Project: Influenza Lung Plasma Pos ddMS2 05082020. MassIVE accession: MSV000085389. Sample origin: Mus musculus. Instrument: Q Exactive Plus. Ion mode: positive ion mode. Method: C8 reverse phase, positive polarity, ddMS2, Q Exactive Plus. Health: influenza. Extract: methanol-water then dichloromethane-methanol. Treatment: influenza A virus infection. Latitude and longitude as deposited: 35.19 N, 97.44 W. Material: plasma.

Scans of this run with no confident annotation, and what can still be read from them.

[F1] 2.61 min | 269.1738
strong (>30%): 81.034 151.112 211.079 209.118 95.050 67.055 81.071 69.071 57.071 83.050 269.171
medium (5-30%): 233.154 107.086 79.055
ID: C15H25O4+; most likely C15H24O4 as [M+H]+. No structure assigned.
Annotated peaks: 57.071 = C4H9+; 67.055 = C5H7+; 69.071 = C5H9+; 79.055 = C6H7+; 81.034 = C5H5O+; 81.071 = C6H9+; 83.050 = C5H7O+; 95.050 = C6H7O+; 107.086 = C8H11+; 151.112 = C10H15O+; 209.118 = C12H17O3+ (C3H8O lost); 233.154 = C15H21O2+ (2 H2O lost)

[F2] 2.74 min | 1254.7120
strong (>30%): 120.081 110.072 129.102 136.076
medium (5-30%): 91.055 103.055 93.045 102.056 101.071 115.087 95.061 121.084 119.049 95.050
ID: Low-mass fragments fit 120.081 C8H10N+, 115.087 C5H11N2O+, 110.072 C5H8N3+, 103.055 C8H7+, 102.056 C4H8NO2+, 101.071 C4H9N2O+, 95.061 C5H7N2+, 95.050 C6H7O+, 93.045 C5H5N2+, 91.055 C7H7+.

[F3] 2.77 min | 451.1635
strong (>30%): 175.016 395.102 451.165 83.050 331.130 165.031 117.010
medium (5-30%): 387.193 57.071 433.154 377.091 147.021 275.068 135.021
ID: Tentative composition C19H33O8P2+.
Annotated peaks: 57.071 = C4H9+; 83.050 = C5H7O+; 135.021 = C4H8O3P+; 147.021 = C5H8O3P+; 165.031 = C5H10O4P+; 175.016 = C6H8O4P+; 377.091 = C15H23O7P2+ (C4H10O lost); 395.102 = C15H25O8P2+ (C4H8 lost); 433.154 = C19H31O7P2+ (H2O lost); 451.165 = precursor

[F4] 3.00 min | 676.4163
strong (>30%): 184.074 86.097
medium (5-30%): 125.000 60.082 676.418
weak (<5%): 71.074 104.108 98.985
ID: A weak lead: PC 26:3;O2, C34H62NO10P, [M+H]+.
Annotated peaks: 60.082 = C3H10N+; 86.097 = C5H12N+; 125.000 = C2H6O4P+; 184.074 = C5H15NO4P+; 676.418 = precursor

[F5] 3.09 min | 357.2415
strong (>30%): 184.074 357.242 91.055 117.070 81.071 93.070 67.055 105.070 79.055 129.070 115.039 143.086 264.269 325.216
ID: Precursor loses CH4O to 325.216. Low-mass fragments fit 143.086 C11H11+, 129.070 C10H9+, 117.070 C9H9+, 115.039 C5H7O3+, 105.070 C8H9+, 93.070 C7H9+, 91.055 C7H7+, 81.071 C6H9+, 79.055 C6H7+, 67.055 C5H7+.

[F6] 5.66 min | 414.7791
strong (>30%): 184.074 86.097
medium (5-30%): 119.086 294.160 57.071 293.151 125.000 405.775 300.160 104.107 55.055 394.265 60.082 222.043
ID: Low-mass fragments fit 119.086 C9H11+, 104.107 C5H14NO+, 86.097 C5H12N+, 60.082 C3H10N+, 57.071 C4H9+, 55.055 C4H7+.

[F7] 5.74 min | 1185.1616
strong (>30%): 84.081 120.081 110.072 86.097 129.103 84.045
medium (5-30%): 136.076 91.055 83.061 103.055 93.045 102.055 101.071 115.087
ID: Low-mass fragments fit 120.081 C8H10N+, 115.087 C5H11N2O+, 110.072 C5H8N3+, 103.055 C8H7+, 102.055 C4H8NO2+, 101.071 C4H9N2O+, 93.045 C5H5N2+, 91.055 C7H7+, 86.097 C5H12N+, 84.081 C5H10N+, 84.045 C4H6NO+, 83.061 C4H7N2+.

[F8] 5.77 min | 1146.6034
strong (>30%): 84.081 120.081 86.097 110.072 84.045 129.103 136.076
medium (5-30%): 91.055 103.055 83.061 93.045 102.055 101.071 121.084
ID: Low-mass fragments fit 120.081 C8H10N+, 110.072 C5H8N3+, 103.055 C8H7+, 102.055 C4H8NO2+, 101.071 C4H9N2O+, 93.045 C5H5N2+, 91.055 C7H7+, 86.097 C5H12N+, 84.081 C5H10N+, 84.045 C4H6NO+, 83.061 C4H7N2+.

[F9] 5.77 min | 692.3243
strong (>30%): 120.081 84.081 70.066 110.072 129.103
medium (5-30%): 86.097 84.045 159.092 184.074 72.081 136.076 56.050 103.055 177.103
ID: Low-mass fragments fit 159.092 C10H11N2+, 120.081 C8H10N+, 110.072 C5H8N3+, 103.055 C8H7+, 86.097 C5H12N+, 84.081 C5H10N+, 84.045 C4H6NO+, 72.081 C4H10N+, 70.066 C4H8N+, 56.050 C3H6N+.

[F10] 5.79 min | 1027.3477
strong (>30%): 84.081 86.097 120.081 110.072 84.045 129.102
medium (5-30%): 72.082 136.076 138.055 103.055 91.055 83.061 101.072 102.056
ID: Low-mass fragments fit 120.081 C8H10N+, 110.072 C5H8N3+, 103.055 C8H7+, 102.056 C4H8NO2+, 101.072 C4H9N2O+, 91.055 C7H7+, 86.097 C5H12N+, 84.081 C5H10N+, 84.045 C4H6NO+, 83.061 C4H7N2+, 72.082 C4H10N+.

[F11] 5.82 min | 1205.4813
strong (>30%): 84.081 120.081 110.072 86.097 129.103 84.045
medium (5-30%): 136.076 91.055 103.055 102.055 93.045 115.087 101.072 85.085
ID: Low-mass fragments fit 120.081 C8H10N+, 115.087 C5H11N2O+, 110.072 C5H8N3+, 103.055 C8H7+, 102.055 C4H8NO2+, 101.072 C4H9N2O+, 93.045 C5H5N2+, 91.055 C7H7+, 86.097 C5H12N+, 84.081 C5H10N+, 84.045 C4H6NO+.

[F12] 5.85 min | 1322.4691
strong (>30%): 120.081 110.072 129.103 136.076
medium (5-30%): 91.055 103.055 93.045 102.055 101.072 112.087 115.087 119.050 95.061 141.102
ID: Low-mass fragments fit 120.081 C8H10N+, 115.087 C5H11N2O+, 112.087 C5H10N3+, 110.072 C5H8N3+, 103.055 C8H7+, 102.055 C4H8NO2+, 101.072 C4H9N2O+, 95.061 C5H7N2+, 93.045 C5H5N2+, 91.055 C7H7+.

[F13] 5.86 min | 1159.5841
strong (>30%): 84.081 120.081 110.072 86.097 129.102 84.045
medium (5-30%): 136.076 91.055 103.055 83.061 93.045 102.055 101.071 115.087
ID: Low-mass fragments fit 120.081 C8H10N+, 115.087 C5H11N2O+, 110.072 C5H8N3+, 103.055 C8H7+, 102.055 C4H8NO2+, 101.071 C4H9N2O+, 93.045 C5H5N2+, 91.055 C7H7+, 86.097 C5H12N+, 84.081 C5H10N+, 84.045 C4H6NO+, 83.061 C4H7N2+.

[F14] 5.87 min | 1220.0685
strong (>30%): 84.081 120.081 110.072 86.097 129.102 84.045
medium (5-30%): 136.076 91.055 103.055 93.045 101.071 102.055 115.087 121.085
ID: Low-mass fragments fit 120.081 C8H10N+, 115.087 C5H11N2O+, 110.072 C5H8N3+, 103.055 C8H7+, 102.055 C4H8NO2+, 101.071 C4H9N2O+, 93.045 C5H5N2+, 91.055 C7H7+, 86.097 C5H12N+, 84.081 C5H10N+, 84.045 C4H6NO+.

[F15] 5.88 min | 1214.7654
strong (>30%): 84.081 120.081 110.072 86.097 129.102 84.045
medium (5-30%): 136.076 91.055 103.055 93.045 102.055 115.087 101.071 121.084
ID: Low-mass fragments fit 120.081 C8H10N+, 115.087 C5H11N2O+, 110.072 C5H8N3+, 103.055 C8H7+, 102.055 C4H8NO2+, 101.071 C4H9N2O+, 93.045 C5H5N2+, 91.055 C7H7+, 86.097 C5H12N+, 84.081 C5H10N+, 84.045 C4H6NO+.

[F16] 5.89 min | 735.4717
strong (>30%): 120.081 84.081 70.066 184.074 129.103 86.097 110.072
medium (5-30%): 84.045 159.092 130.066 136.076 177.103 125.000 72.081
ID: Low-mass fragments fit 159.092 C10H11N2+, 136.076 C8H10NO+, 130.066 C9H8N+, 120.081 C8H10N+, 110.072 C5H8N3+, 86.097 C5H12N+, 84.081 C5H10N+, 84.045 C4H6NO+, 72.081 C4H10N+, 70.066 C4H8N+.

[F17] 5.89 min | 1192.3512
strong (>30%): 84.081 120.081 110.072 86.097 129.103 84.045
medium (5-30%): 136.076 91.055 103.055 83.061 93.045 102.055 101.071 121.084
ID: Low-mass fragments fit 120.081 C8H10N+, 110.072 C5H8N3+, 103.055 C8H7+, 102.055 C4H8NO2+, 101.071 C4H9N2O+, 93.045 C5H5N2+, 91.055 C7H7+, 86.097 C5H12N+, 84.081 C5H10N+, 84.045 C4H6NO+, 83.061 C4H7N2+.

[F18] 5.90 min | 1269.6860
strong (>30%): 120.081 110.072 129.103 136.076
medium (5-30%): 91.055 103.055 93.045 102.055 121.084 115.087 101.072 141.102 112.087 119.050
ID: Low-mass fragments fit 120.081 C8H10N+, 115.087 C5H11N2O+, 112.087 C5H10N3+, 110.072 C5H8N3+, 103.055 C8H7+, 102.055 C4H8NO2+, 101.072 C4H9N2O+, 93.045 C5H5N2+, 91.055 C7H7+.

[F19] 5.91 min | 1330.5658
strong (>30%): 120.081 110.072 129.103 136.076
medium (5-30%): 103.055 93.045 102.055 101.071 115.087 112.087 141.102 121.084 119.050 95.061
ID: Low-mass fragments fit 120.081 C8H10N+, 115.087 C5H11N2O+, 112.087 C5H10N3+, 110.072 C5H8N3+, 103.055 C8H7+, 102.055 C4H8NO2+, 101.071 C4H9N2O+, 95.061 C5H7N2+, 93.045 C5H5N2+.

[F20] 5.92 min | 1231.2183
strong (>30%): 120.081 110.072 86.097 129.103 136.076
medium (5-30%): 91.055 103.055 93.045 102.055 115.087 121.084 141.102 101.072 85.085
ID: Low-mass fragments fit 120.081 C8H10N+, 115.087 C5H11N2O+, 110.072 C5H8N3+, 103.055 C8H7+, 102.055 C4H8NO2+, 101.072 C4H9N2O+, 93.045 C5H5N2+, 91.055 C7H7+, 86.097 C5H12N+.

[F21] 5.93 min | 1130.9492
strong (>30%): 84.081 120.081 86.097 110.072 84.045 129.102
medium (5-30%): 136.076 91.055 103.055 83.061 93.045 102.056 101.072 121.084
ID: Low-mass fragments fit 120.081 C8H10N+, 110.072 C5H8N3+, 103.055 C8H7+, 102.056 C4H8NO2+, 101.072 C4H9N2O+, 93.045 C5H5N2+, 91.055 C7H7+, 86.097 C5H12N+, 84.081 C5H10N+, 84.045 C4H6NO+, 83.061 C4H7N2+.

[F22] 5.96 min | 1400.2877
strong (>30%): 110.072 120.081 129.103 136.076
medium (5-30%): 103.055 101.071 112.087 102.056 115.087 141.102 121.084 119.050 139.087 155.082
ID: Low-mass fragments fit 120.081 C8H10N+, 115.087 C5H11N2O+, 112.087 C5H10N3+, 110.072 C5H8N3+, 103.055 C8H7+, 102.056 C4H8NO2+, 101.071 C4H9N2O+.

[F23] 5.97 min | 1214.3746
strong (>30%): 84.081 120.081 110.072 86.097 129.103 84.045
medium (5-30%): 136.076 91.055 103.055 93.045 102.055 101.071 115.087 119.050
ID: Low-mass fragments fit 120.081 C8H10N+, 115.087 C5H11N2O+, 110.072 C5H8N3+, 103.055 C8H7+, 102.055 C4H8NO2+, 101.071 C4H9N2O+, 93.045 C5H5N2+, 91.055 C7H7+, 86.097 C5H12N+, 84.081 C5H10N+, 84.045 C4H6NO+.

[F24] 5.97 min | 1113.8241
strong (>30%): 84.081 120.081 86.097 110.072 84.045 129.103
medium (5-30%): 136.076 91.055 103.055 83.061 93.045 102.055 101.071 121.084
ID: Low-mass fragments fit 120.081 C8H10N+, 110.072 C5H8N3+, 103.055 C8H7+, 102.055 C4H8NO2+, 101.071 C4H9N2O+, 93.045 C5H5N2+, 91.055 C7H7+, 86.097 C5H12N+, 84.081 C5H10N+, 84.045 C4H6NO+, 83.061 C4H7N2+.

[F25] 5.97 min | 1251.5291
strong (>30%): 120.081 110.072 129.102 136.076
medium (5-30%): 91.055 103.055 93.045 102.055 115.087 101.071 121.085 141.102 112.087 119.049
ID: Low-mass fragments fit 120.081 C8H10N+, 115.087 C5H11N2O+, 112.087 C5H10N3+, 110.072 C5H8N3+, 103.055 C8H7+, 102.055 C4H8NO2+, 101.071 C4H9N2O+, 93.045 C5H5N2+, 91.055 C7H7+.

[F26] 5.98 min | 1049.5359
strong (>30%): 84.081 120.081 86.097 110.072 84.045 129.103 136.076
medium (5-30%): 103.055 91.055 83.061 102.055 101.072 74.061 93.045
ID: Low-mass fragments fit 120.081 C8H10N+, 110.072 C5H8N3+, 103.055 C8H7+, 102.055 C4H8NO2+, 101.072 C4H9N2O+, 93.045 C5H5N2+, 91.055 C7H7+, 86.097 C5H12N+, 84.081 C5H10N+, 84.045 C4H6NO+, 83.061 C4H7N2+, 74.061 C3H8NO+.

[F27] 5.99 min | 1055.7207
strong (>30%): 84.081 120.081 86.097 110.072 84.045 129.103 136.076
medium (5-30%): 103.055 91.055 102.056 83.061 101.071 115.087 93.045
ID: Low-mass fragments fit 120.081 C8H10N+, 115.087 C5H11N2O+, 110.072 C5H8N3+, 103.055 C8H7+, 102.056 C4H8NO2+, 101.071 C4H9N2O+, 93.045 C5H5N2+, 91.055 C7H7+, 86.097 C5H12N+, 84.081 C5H10N+, 84.045 C4H6NO+, 83.061 C4H7N2+.

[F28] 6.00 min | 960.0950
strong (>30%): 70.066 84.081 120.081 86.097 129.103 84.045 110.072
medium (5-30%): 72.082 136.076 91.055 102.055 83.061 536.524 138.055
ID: Low-mass fragments fit 136.076 C8H10NO+, 129.103 C6H13N2O+, 120.081 C8H10N+, 110.072 C5H8N3+, 102.055 C4H8NO2+, 91.055 C7H7+, 86.097 C5H12N+, 84.081 C5H10N+, 84.045 C4H6NO+, 83.061 C4H7N2+, 72.082 C4H10N+, 70.066 C4H8N+.

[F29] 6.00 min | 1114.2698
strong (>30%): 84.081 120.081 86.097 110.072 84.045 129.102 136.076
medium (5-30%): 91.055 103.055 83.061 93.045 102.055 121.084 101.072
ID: Low-mass fragments fit 120.081 C8H10N+, 110.072 C5H8N3+, 103.055 C8H7+, 102.055 C4H8NO2+, 101.072 C4H9N2O+, 93.045 C5H5N2+, 91.055 C7H7+, 86.097 C5H12N+, 84.081 C5H10N+, 84.045 C4H6NO+, 83.061 C4H7N2+.
